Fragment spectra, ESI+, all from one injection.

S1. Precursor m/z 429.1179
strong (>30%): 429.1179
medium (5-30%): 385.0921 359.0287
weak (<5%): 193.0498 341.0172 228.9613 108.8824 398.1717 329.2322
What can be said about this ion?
Reads as siloxane background ion. This scan alone may not settle the call. Confidence 0.93. RT = 2.6 min CE 23.

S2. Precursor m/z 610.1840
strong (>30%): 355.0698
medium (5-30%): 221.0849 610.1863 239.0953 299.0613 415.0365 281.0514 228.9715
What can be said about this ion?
Reads as siloxane background ion. Confidence 0.95. RT = 2.7 min CE 23.

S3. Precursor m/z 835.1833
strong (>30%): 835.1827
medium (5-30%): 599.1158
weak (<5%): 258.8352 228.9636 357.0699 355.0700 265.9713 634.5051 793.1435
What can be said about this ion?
Tentative composition C42H36NaO17+. Another ion of the same compound would help confirm this. RT = 2.5 min CE 23.

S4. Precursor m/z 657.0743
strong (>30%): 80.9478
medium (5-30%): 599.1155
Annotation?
Reads as inorganic or metal-containing ion. This scan alone may not settle the call. Confidence 0.78. RT = 2.6 min CE 23.

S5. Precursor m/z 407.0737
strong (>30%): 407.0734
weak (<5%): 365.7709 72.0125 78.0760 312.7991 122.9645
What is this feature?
Tentative composition C20H16NaO8+. Another ion of the same compound would help confirm this. RT = 2.6 min CE 23.

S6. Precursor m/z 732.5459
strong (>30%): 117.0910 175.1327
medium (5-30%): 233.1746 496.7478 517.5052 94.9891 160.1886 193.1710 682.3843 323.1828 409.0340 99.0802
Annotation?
[M+NH4]+ of C36H74O13; best candidate, uncertain: PPG (12), CC(O)COC(C)COC(C)COC(C)COC(C)COC(C)COC(C)COC(C)COC(C)COC(C)COC(C)COC(C)CO. Confidence 0.54. RT = 2.5 min CE 23.
Possible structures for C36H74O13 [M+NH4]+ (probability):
- PPG (12), CC(O)COC(C)COC(C)COC(C)COC(C)COC(C)COC(C)COC(C)COC(C)COC(C)COC(C)COC(C)CO (54%)
- other (46%)
Peak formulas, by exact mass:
- 99.0802 = C6H11O+
- 117.0910 = C6H13O2+
- 175.1327 = C9H19O3+
- 233.1746 = C12H25O4+

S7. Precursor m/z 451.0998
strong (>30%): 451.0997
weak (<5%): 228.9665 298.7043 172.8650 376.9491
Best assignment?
Tentative composition C22H20NaO9+. Another ion of the same compound would help confirm this. RT = 2.5 min CE 23.

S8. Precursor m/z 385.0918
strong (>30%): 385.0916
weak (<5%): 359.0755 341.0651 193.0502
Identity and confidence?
[M+H]+ of C20H16O8; best candidate, uncertain: O=C1OCCOC(=O)c2ccc(cc2)C(=O)OCCOC(=O)c2ccc1cc2. Confidence 0.63. RT = 2.6 min CE 23.
Possible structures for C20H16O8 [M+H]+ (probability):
- O=C1OCCOC(=O)c2ccc(cc2)C(=O)OCCOC(=O)c2ccc1cc2 (63%)
- O=C1OCCOC(=O)c2cccc(c2)C(=O)OCCOC(=O)c2cccc1c2 (5%)
- other (32%)
Peak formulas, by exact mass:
- 193.0502 = C10H9O4+
- 341.0651 = C18H13O7+ (loss of C2H4O)
- 359.0755 = C18H15O8+ (loss of C2H2)
- 385.0916 = C20H17O8+ precursor

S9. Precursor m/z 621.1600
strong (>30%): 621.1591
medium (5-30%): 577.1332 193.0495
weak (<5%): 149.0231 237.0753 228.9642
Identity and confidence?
Ranked ion formulas (unconfirmed): C32H29O13+ (score 0.78, explains 92%). If right, neutral C32H28O13, [M+H]+. Assuming C32H29O13+: main product ions: 577.1332 C30H25O12+, 237.0753 C12H13O5+, 193.0495 C10H9O4+, 149.0231 C8H5O3+. RT = 2.5 min CE 23.

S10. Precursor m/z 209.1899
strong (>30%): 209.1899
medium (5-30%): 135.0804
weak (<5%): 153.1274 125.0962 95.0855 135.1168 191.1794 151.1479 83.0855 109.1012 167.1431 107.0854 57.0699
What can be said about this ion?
Ion formula C14H25O+; adduct and structure open. Confidence 1.00. RT = 2.5 min CE 23.
Possible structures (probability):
- 2,4,7,9-Tetramethyl-5-decyne-4,7-diol, CC(C)CC(C)(O)C#CC(C)(O)CC(C)C as [M+H-H2O]+ (30%)
- 1,3a,7,7,7a-pentamethyl-3,4,5,6-tetrahydro-1H-inden-2-one, CC1C(=O)CC2(C)CCCC(C)(C)C12C as [M+H]+ (6%)
- 2-hexyl-4,4-dimethylcyclohex-2-en-1-one, CCCCCCC1=CC(C)(C)CCC1=O as [M+H]+ (3%)
- 3-hexyl-5,5-dimethylcyclohex-2-en-1-one, CCCCCCC1=CC(=O)CC(C)(C)C1 as [M+H]+ (3%)
- other (58%)
Peak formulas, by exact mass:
- 57.0699 = C4H9+
- 83.0855 = C6H11+
- 95.0855 = C7H11+
- 107.0854 = C8H11+
- 109.1012 = C8H13+
- 125.0962 = C8H13O+ (loss of C6H12)
- 135.1168 = C10H15+ (loss of C4H10O)
- 151.1479 = C11H19+ (loss of C3H6O)
- 153.1274 = C10H17O+ (loss of C4H8)
- 167.1431 = C11H19O+ (loss of C3H6)
- 191.1794 = C14H23+ (loss of H2O)
- 209.1899 = C14H25O+ precursor

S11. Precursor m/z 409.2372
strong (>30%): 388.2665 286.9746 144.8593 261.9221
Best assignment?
Tentative composition C26H33O4+. This scan alone may not settle the call. RT = 2.6 min CE 23.

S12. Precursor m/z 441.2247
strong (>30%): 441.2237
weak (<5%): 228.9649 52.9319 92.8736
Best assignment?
Tentative composition C24H34NaO6+. This scan alone may not settle the call. RT = 2.6 min CE 23.

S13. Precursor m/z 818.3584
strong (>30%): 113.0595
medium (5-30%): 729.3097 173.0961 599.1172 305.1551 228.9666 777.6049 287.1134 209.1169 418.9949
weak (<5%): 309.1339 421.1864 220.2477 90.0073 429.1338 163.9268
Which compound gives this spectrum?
Tentative composition C41H56NO16+. Confidence 0.57. RT = 2.6 min CE 23.
Peak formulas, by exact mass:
- 113.0595 = C6H9O2+
- 173.0961 = C12H13O+
- 209.1169 = C12H17O3+
- 287.1134 = C13H19O7+
- 309.1339 = C16H21O6+
- 421.1864 = C22H29O8+
- 429.1338 = C26H21O6+
- 729.3097 = C38H49O14+ (loss of C3H7NO2)

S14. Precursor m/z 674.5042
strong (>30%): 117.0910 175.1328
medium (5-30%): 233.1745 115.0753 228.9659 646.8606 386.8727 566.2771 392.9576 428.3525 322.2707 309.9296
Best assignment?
Likely PPG (11), CC(O)COC(C)COC(C)COC(C)COC(C)COC(C)COC(C)COC(C)COC(C)COC(C)COC(C)CO (C33H68O12, [M+NH4]+). This scan alone may not settle the call. Confidence 0.76. RT = 2.6 min CE 23.
Possible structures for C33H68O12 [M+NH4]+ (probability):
- PPG (11), CC(O)COC(C)COC(C)COC(C)COC(C)COC(C)COC(C)COC(C)COC(C)COC(C)COC(C)CO (76%)
- other (24%)
Peak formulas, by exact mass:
- 115.0753 = C6H11O2+
- 117.0910 = C6H13O2+
- 175.1328 = C9H19O3+
- 233.1745 = C12H25O4+

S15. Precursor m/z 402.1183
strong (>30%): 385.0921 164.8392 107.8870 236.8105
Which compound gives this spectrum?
Tentative composition C20H20NO8+. Another ion of the same compound would help confirm this. Some main peaks are unassigned, so the spectrum may be mixed. RT = 2.6 min CE 23.

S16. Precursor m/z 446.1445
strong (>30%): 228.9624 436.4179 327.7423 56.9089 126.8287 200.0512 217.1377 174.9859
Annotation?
Tentative composition C22H24NO9+. Another ion of the same compound would help confirm this. Some main peaks are unassigned, so the spectrum may be mixed. RT = 2.6 min CE 23.

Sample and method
Species: Homo sapiens
Instrument: Thermo Orbitrap Exploris 240
Strain: HFF-hTERT fibroblasts
Treatment: HCMV infection (TB40/E-GFP)
Material: cultured fibroblast cells
Time: 24 hours post infection
Run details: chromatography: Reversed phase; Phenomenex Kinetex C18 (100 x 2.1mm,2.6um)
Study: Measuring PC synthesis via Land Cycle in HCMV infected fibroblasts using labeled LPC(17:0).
